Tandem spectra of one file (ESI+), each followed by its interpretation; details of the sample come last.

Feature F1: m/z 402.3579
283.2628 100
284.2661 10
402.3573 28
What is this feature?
[M]+ of C23H48NO4; probably 2-hexadecanoyloxyethyl-bis(2-hydroxyethyl)-methylazanium, CCCCCCCCCCCCCCCC(=O)OCC[N+](C)(CCO)CCO or a near isomer. Retention time: 6.8 min.
Peak formulas, by exact mass: 283.2628 = C18H35O2+ | 402.3573 = C23H48NO4+ precursor
Ranked candidates: 2-hexadecanoyloxyethyl-bis(2-hydroxyethyl)-methylazanium, CCCCCCCCCCCCCCCC(=O)OCC[N+](C)(CCO)CCO as [M]+: 0.70 | 2-[2-[2-(methylamino)ethoxy]ethoxy]ethyl hexadecanoate, CCCCCCCCCCCCCCCC(=O)OCCOCCOCCNC as [M+H]+: 0.05 | other: 0.25

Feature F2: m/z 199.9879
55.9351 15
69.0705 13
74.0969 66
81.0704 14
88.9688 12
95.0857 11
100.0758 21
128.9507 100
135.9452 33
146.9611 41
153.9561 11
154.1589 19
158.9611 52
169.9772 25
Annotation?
Probably not a sample metabolite as such: iron adduct ion, FeC5H8N2O3+. Retention time: 6.8 min.

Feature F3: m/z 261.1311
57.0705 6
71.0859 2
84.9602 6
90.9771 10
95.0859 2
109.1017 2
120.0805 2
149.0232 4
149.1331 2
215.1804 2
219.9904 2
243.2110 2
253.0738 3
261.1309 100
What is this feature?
Small ions: 149.1331 C11H17+, 120.0805 C8H10N+, 109.1017 C8H13+, 95.0859 C7H11+, 71.0859 C5H11+, 57.0705 C4H9+. Possible markers: 120.0805 (phenylalanine immonium). No formula scored well. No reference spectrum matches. Retention time: 6.8 min.

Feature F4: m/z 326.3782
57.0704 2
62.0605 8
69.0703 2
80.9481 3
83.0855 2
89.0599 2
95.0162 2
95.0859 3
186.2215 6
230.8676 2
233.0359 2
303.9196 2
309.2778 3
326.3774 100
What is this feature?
Best ion formula, uncertain: C22H48N+. Retention time: 6.8 min.

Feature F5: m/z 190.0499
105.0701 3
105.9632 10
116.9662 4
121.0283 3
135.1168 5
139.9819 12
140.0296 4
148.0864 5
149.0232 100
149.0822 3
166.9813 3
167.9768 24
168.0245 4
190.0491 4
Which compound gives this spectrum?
Best ion formula, uncertain: C10H8NO3+. This ion alone may not settle the call. Retention time: 6.8 min.
Peak formulas, by exact mass: 149.0232 = C8H5O3+ (C2H3N lost) | 190.0491 = C10H8NO3+ precursor

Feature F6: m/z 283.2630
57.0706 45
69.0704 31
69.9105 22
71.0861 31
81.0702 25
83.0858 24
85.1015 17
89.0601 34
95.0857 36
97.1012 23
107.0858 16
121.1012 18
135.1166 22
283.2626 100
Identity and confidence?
Likely formula C18H34O2 ([M+H]+, ion C18H35O2+). Retention time: 6.9 min.
Peak formulas, by exact mass: 57.0706 = C4H9+ | 69.0704 = C5H9+ | 71.0861 = C5H11+ | 81.0702 = C6H9+ | 83.0858 = C6H11+ | 85.1015 = C6H13+ | 95.0857 = C7H11+ | 97.1012 = C7H13+ | 107.0858 = C8H11+ | 121.1012 = C9H13+ | 135.1166 = C10H15+ | 283.2626 = C18H35O2+ precursor

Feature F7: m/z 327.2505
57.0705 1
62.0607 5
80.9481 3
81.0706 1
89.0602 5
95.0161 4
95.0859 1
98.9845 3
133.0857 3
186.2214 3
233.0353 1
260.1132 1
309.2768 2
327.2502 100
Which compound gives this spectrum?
The ion is C17H36NaO4+. This ion alone may not settle the call. Retention time: 6.9 min.

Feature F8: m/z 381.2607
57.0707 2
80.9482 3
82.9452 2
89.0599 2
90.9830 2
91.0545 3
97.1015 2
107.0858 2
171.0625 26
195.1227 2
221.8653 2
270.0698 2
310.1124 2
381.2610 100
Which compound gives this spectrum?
Best ion formula, uncertain: C20H38NaO5+. A better scan would help confirm this. Retention time: 6.9 min.
Peak formulas, by exact mass: 57.0707 = C4H9+ | 91.0545 = C7H7+ | 97.1015 = C7H13+ | 107.0858 = C8H11+ | 171.0625 = C6H12NaO4+ | 195.1227 = C8H19O5+ | 381.2610 = C20H38NaO5+ precursor

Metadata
Instrument: Q Exactive
Study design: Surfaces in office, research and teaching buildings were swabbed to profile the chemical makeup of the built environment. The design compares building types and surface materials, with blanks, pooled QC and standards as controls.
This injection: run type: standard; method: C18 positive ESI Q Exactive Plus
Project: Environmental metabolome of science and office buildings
Tags: built environment
